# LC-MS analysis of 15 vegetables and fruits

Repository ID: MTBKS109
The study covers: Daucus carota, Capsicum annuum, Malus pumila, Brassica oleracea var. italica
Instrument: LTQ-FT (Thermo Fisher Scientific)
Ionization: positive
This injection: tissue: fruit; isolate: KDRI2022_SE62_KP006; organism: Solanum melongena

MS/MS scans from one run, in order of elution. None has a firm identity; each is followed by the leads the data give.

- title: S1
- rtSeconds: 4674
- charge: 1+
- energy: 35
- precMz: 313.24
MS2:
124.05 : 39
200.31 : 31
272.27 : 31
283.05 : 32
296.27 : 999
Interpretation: Tentative composition C18H33O4+. The call may need more than this one scan.

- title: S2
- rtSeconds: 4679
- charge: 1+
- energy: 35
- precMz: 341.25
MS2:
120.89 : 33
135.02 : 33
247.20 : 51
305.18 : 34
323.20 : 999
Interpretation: Tentative composition C23H33O2+. The call may need more than this one scan.

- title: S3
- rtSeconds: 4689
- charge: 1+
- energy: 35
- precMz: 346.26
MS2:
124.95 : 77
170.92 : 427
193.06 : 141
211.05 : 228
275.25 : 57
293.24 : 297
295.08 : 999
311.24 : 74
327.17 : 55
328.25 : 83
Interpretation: Tentative composition C18H36NO5+. The call may need more than this one scan.

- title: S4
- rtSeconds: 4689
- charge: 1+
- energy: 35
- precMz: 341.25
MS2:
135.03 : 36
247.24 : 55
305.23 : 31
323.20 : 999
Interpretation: Tentative composition C23H33O2+. The call may need more than this one scan.

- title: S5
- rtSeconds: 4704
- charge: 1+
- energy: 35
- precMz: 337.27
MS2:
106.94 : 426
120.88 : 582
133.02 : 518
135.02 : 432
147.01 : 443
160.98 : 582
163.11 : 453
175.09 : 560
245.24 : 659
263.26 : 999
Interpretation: Tentative composition C21H37O3+. The call may need more than this one scan.

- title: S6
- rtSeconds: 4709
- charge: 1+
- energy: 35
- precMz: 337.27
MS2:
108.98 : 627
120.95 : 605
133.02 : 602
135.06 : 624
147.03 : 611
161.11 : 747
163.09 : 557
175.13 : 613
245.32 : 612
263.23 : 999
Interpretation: Tentative composition C21H37O3+. The call may need more than this one scan.

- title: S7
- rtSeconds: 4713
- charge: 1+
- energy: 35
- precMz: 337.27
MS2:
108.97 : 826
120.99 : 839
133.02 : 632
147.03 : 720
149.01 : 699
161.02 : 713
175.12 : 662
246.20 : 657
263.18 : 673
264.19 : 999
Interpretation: Tentative composition C21H37O3+. The call may need more than this one scan.

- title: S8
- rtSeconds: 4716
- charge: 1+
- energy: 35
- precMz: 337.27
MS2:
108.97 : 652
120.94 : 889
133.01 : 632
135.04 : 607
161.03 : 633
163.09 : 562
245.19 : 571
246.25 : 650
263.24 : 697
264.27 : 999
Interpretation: Tentative composition C21H37O3+. The call may need more than this one scan.

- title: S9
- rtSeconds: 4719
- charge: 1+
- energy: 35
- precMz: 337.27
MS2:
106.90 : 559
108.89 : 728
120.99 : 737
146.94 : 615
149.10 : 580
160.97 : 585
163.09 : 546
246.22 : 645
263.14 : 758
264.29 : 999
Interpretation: Tentative composition C21H37O3+. The call may need more than this one scan.

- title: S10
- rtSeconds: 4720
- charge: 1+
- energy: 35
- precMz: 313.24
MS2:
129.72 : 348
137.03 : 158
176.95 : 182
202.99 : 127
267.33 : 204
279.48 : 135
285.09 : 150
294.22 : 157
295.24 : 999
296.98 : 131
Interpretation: Tentative composition C18H33O4+. The call may need more than this one scan.

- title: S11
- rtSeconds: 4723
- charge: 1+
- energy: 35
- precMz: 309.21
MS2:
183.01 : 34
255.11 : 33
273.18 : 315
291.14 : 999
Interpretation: Tentative composition C18H29O4+. The call may need more than this one scan.

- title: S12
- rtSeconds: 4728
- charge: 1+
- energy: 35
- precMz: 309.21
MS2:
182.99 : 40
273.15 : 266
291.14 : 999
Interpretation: Tentative composition C18H29O4+. The call may need more than this one scan.

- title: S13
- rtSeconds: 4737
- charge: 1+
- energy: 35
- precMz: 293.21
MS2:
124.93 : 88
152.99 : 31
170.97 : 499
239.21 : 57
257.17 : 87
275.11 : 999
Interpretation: Tentative composition C18H29O3+. The call may need more than this one scan.

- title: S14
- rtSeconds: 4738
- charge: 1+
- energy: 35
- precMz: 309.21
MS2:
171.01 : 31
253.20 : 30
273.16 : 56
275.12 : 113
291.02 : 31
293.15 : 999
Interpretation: Tentative composition C18H29O4+. The call may need more than this one scan.

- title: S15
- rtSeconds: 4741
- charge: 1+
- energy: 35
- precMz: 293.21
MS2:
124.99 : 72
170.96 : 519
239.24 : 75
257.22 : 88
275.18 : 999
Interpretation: Tentative composition C18H29O3+. The call may need more than this one scan.
